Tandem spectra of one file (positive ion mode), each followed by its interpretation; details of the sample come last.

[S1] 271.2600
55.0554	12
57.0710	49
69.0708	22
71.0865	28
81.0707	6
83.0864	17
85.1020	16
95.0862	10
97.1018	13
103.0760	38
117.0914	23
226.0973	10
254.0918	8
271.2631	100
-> Small ions: 71.0865 C5H11+, 69.0708 C5H9+, 57.0710 C4H9+. It comes off at 1751 s.

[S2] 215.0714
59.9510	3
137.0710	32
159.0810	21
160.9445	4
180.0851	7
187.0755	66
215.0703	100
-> Tentative composition C13H11O3+. It comes off at 1770 s.
Assigned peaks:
- 215.0703 C13H11O3+ (precursor)
- 187.0755 C12H11O2+ (loss of CO)
- 159.0810 C11H11O+ (loss of C2O2)

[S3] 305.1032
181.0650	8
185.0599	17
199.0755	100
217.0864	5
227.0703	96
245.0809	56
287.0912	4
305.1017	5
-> C16H17O6+; most likely C16H16O6 as [M+H]+. No structure assigned. It comes off at 1754 s.
Assigned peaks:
- 305.1017 C16H17O6+ (precursor)
- 287.0912 C16H15O5+ (loss of H2O)
- 245.0809 C14H13O4+ (loss of C2H4O2)
- 227.0703 C14H11O3+ (loss of C2H6O3)
- 217.0864 C13H13O3+ (loss of C3H4O3)
- 199.0755 C13H11O2+
- 185.0599 C12H9O2+
- 181.0650 C13H9O+
Chance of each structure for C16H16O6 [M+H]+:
- CC1(O)OC(CC(=O)O)CC2=Cc3cccc(O)c3C(=O)C21 (0.10)
- other (0.90)

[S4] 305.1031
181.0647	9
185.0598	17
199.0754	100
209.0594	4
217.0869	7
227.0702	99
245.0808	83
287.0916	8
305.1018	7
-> C16H17O6+; most likely C16H16O6 as [M+H]+. No structure assigned. It comes off at 1759 s.
Assigned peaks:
- 305.1018 C16H17O6+ (precursor)
- 287.0916 C16H15O5+ (loss of H2O)
- 245.0808 C14H13O4+ (loss of C2H4O2)
- 227.0702 C14H11O3+ (loss of C2H6O3)
- 217.0869 C13H13O3+ (loss of C3H4O3)
- 209.0594 C14H9O2+ (loss of C2H8O4)
- 199.0754 C13H11O2+
- 185.0598 C12H9O2+
- 181.0647 C13H9O+
Chance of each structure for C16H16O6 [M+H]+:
- CC1(O)OC(CC(=O)O)CC2=Cc3cccc(O)c3C(=O)C21 (0.10)
- other (0.90)

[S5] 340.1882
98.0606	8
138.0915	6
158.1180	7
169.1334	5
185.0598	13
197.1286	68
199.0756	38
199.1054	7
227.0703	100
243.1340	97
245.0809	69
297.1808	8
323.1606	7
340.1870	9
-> C16H26N3O5+; most likely C16H25N3O5 as [M+H]+. No structure assigned. It comes off at 1762 s.
Assigned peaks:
- 340.1870 C16H26N3O5+ (precursor)
- 323.1606 C16H23N2O5+ (loss of NH3)
- 297.1808 C15H25N2O4+ (loss of HNCO)
- 243.1340 C11H19N2O4+ (loss of C5H7NO)
- 199.0756 C13H11O2+
- 197.1286 C10H17N2O2+
- 185.0598 C12H9O2+
- 169.1334 C9H17N2O+
- 158.1180 C8H16NO2+
- 138.0915 C8H12NO+
- 98.0606 C5H8NO+

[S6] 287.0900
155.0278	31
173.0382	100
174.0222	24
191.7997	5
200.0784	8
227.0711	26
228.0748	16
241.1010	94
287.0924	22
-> Candidate ion formulas, none certain: C12H19N2O2S2+ 0.15. It comes off at 1756 s.

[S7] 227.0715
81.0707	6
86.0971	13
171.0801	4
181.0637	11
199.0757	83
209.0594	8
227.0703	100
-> Losses from the precursor: H2O to 209.0594, CO to 199.0757. Small ions: 86.0971 C5H12N+. Commonly read as 86.0971 (leucine or isoleucine immonium), though other structures fit. It comes off at 1762 s.

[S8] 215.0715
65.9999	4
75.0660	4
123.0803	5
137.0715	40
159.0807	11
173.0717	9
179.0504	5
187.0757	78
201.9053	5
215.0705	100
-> Tentative composition C13H11O3+. It comes off at 1771 s.
Assigned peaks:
- 215.0705 C13H11O3+ (precursor)
- 187.0757 C12H11O2+ (loss of CO)
- 179.0504 C13H7O+ (loss of 2 H2O)
- 159.0807 C11H11O+ (loss of C2O2)

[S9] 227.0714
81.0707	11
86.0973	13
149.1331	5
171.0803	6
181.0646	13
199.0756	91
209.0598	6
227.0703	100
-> Losses from the precursor: CO to 199.0756, CH2O2 to 181.0646. Small ions: 86.0973 C5H12N+. It comes off at 1759 s.

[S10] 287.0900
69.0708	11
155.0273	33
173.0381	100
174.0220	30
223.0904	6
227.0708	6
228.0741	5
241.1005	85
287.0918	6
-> Small ions: 69.0708 C5H9+. Candidate ion formulas, none certain: C12H19N2O2S2+ 0.34. It comes off at 1753 s.

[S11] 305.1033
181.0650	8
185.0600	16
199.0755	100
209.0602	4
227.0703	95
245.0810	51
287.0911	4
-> C16H17O6+; most likely C16H16O6 as [M+H]+. No structure assigned. It comes off at 1752 s.
Assigned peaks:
- 287.0911 C16H15O5+ (loss of H2O)
- 245.0810 C14H13O4+ (loss of C2H4O2)
- 227.0703 C14H11O3+ (loss of C2H6O3)
- 209.0602 C14H9O2+ (loss of C2H8O4)
- 199.0755 C13H11O2+
- 185.0600 C12H9O2+
- 181.0650 C13H9O+
Chance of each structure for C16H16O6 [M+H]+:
- CC1(O)OC(CC(=O)O)CC2=Cc3cccc(O)c3C(=O)C21 (0.10)
- other (0.90)

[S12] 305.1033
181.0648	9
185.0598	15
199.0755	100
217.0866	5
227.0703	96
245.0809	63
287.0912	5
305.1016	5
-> C16H17O6+; most likely C16H16O6 as [M+H]+. No structure assigned. It comes off at 1755 s.
Assigned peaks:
- 305.1016 C16H17O6+ (precursor)
- 287.0912 C16H15O5+ (loss of H2O)
- 245.0809 C14H13O4+ (loss of C2H4O2)
- 227.0703 C14H11O3+ (loss of C2H6O3)
- 217.0866 C13H13O3+ (loss of C3H4O3)
- 199.0755 C13H11O2+
- 185.0598 C12H9O2+
- 181.0648 C13H9O+
Chance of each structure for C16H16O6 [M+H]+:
- CC1(O)OC(CC(=O)O)CC2=Cc3cccc(O)c3C(=O)C21 (0.10)
- other (0.90)

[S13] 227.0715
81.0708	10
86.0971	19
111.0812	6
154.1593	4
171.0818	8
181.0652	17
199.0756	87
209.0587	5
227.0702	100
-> Losses from the precursor: CO to 199.0756, CH2O2 to 181.0652. Small ions: 86.0971 C5H12N+. Commonly read as 86.0971 (leucine or isoleucine immonium), though other structures fit. It comes off at 1764 s.

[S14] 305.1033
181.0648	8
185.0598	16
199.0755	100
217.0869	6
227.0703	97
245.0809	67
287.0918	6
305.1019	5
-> C16H17O6+; most likely C16H16O6 as [M+H]+. No structure assigned. It comes off at 1756 s.
Assigned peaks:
- 305.1019 C16H17O6+ (precursor)
- 287.0918 C16H15O5+ (loss of H2O)
- 245.0809 C14H13O4+ (loss of C2H4O2)
- 227.0703 C14H11O3+ (loss of C2H6O3)
- 217.0869 C13H13O3+ (loss of C3H4O3)
- 199.0755 C13H11O2+
- 185.0598 C12H9O2+
- 181.0648 C13H9O+
Chance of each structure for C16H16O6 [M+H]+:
- CC1(O)OC(CC(=O)O)CC2=Cc3cccc(O)c3C(=O)C21 (0.10)
- other (0.90)

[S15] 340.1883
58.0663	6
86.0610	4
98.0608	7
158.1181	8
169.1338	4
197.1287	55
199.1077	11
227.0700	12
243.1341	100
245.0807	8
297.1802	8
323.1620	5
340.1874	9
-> C16H26N3O5+; most likely C16H25N3O5 as [M+H]+. No structure assigned. It comes off at 1769 s.
Assigned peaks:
- 340.1874 C16H26N3O5+ (precursor)
- 323.1620 C16H23N2O5+ (loss of NH3)
- 297.1802 C15H25N2O4+ (loss of HNCO)
- 243.1341 C11H19N2O4+ (loss of C5H7NO)
- 199.1077 C9H15N2O3+
- 197.1287 C10H17N2O2+
- 169.1338 C9H17N2O+
- 158.1181 C8H16NO2+
- 98.0608 C5H8NO+
- 86.0610 C4H8NO+
- 58.0663 C3H8N+

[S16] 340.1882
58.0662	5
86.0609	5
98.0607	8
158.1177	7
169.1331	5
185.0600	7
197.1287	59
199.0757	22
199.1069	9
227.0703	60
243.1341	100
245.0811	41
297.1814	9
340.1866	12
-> C16H26N3O5+; most likely C16H25N3O5 as [M+H]+. No structure assigned. It comes off at 1765 s.
Assigned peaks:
- 340.1866 C16H26N3O5+ (precursor)
- 297.1814 C15H25N2O4+ (loss of HNCO)
- 243.1341 C11H19N2O4+ (loss of C5H7NO)
- 199.0757 C13H11O2+
- 197.1287 C10H17N2O2+
- 185.0600 C12H9O2+
- 169.1331 C9H17N2O+
- 158.1177 C8H16NO2+
- 98.0607 C5H8NO+
- 86.0609 C4H8NO+
- 58.0662 C3H8N+

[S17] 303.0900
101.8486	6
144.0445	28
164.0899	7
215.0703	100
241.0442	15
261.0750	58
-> C16H15O6+; most likely C16H14O6 as [M+H]+. No structure assigned. A better scan would help confirm this. It comes off at 1750 s.
Assigned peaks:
- 261.0750 C14H13O5+ (loss of C2H2O)
- 215.0703 C13H11O3+ (loss of C3H4O3)

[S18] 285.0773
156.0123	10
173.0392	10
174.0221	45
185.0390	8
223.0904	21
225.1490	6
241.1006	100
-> Composition C16H13O5+; not identified further. A better scan would help confirm this. Much of the strong signal is not assigned to this ion. It comes off at 1769 s.

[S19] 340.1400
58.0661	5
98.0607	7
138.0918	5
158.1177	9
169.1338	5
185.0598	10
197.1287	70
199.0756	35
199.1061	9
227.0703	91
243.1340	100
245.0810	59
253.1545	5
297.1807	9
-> C16H22NO7+; most likely C16H18O7 as [M+NH4]+. No structure assigned. It comes off at 1763 s.
Assigned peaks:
- 245.0810 C14H13O4+ (loss of C2H9NO3)
- 227.0703 C14H11O3+
- 199.0756 C13H11O2+
- 185.0598 C12H9O2+
- 158.1177 C8H16NO2+

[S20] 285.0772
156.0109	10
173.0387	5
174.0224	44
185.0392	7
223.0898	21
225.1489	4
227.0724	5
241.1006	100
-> Composition C16H13O5+; not identified further. A better scan would help confirm this. Much of the strong signal is not assigned to this ion. It comes off at 1768 s.

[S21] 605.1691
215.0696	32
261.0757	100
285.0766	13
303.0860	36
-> Tentative composition C32H29O12+. It comes off at 1771 s.
Assigned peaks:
- 303.0860 C16H15O6+
- 285.0766 C16H13O5+
- 261.0757 C14H13O5+
- 215.0696 C13H11O3+

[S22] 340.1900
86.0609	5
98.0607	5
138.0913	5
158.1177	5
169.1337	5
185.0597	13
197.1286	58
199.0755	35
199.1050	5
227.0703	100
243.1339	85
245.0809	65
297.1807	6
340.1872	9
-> C16H26N3O5+; most likely C16H25N3O5 as [M+H]+. No structure assigned. It comes off at 1760 s.
Assigned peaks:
- 340.1872 C16H26N3O5+ (precursor)
- 297.1807 C15H25N2O4+ (loss of HNCO)
- 243.1339 C11H19N2O4+ (loss of C5H7NO)
- 199.0755 C13H11O2+
- 197.1286 C10H17N2O2+
- 185.0597 C12H9O2+
- 169.1337 C9H17N2O+
- 158.1177 C8H16NO2+
- 138.0913 C8H12NO+
- 98.0607 C5H8NO+
- 86.0609 C4H8NO+

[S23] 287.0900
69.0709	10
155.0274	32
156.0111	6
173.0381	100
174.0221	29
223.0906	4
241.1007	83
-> Small ions: 69.0709 C5H9+. Candidate ion formulas, none certain: C12H19N2O2S2+ 0.33. It comes off at 1752 s.

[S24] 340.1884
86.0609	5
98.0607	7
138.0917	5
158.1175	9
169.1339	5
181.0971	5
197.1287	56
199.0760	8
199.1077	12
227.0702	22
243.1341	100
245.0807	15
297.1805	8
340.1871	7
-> C16H26N3O5+; most likely C16H25N3O5 as [M+H]+. No structure assigned. It comes off at 1768 s.
Assigned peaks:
- 340.1871 C16H26N3O5+ (precursor)
- 297.1805 C15H25N2O4+ (loss of HNCO)
- 243.1341 C11H19N2O4+ (loss of C5H7NO)
- 199.1077 C9H15N2O3+
- 199.0760 C13H11O2+
- 197.1287 C10H17N2O2+
- 181.0971 C9H13N2O2+
- 169.1339 C9H17N2O+
- 158.1175 C8H16NO2+
- 138.0917 C8H12NO+
- 98.0607 C5H8NO+
- 86.0609 C4H8NO+

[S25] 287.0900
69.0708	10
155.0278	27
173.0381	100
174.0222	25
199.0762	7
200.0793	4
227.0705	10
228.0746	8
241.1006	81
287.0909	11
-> Small ions: 69.0708 C5H9+. Candidate ion formulas, none certain: C12H19N2O2S2+ 0.30. It comes off at 1755 s.

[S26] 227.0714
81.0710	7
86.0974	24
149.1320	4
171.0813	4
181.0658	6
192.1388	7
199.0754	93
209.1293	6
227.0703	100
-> Losses from the precursor: CO to 199.0754. Small ions: 86.0974 C5H12N+. Commonly read as 86.0974 (leucine or isoleucine immonium), though other structures fit. It comes off at 1766 s.

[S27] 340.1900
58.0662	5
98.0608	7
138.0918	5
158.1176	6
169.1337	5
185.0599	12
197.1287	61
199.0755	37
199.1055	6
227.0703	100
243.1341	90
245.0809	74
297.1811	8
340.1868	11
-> C16H26N3O5+; most likely C16H25N3O5 as [M+H]+. No structure assigned. It comes off at 1761 s.
Assigned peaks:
- 340.1868 C16H26N3O5+ (precursor)
- 297.1811 C15H25N2O4+ (loss of HNCO)
- 243.1341 C11H19N2O4+ (loss of C5H7NO)
- 199.0755 C13H11O2+
- 197.1287 C10H17N2O2+
- 185.0599 C12H9O2+
- 169.1337 C9H17N2O+
- 158.1176 C8H16NO2+
- 138.0918 C8H12NO+
- 98.0608 C5H8NO+
- 58.0662 C3H8N+

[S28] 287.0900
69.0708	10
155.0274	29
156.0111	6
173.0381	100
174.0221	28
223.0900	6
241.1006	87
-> Small ions: 69.0708 C5H9+. Candidate ion formulas, none certain: C12H19N2O2S2+ 0.30. It comes off at 1751 s.

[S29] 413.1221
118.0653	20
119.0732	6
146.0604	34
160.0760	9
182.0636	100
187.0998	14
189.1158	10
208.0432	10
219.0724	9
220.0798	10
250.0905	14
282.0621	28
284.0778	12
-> Tentative composition C18H25N2O5S2+. It comes off at 1767 s.
Assigned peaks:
- 284.0778 C13H18NO2S2+
- 282.0621 C13H16NO2S2+
- 250.0905 C13H16NO2S+
- 220.0798 C12H14NOS+
- 208.0432 C10H10NO2S+
- 187.0998 C12H13NO+•
- 182.0636 C9H12NOS+
- 160.0760 C10H10NO+
- 146.0604 C9H8NO+
- 118.0653 C8H8N+

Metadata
Organism: Streptomyces coelicolor
Acquired on: Diones UltiMate 3000
Preparation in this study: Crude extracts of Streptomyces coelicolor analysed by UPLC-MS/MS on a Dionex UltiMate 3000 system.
Title: Streptomyces data August 2019
MassIVE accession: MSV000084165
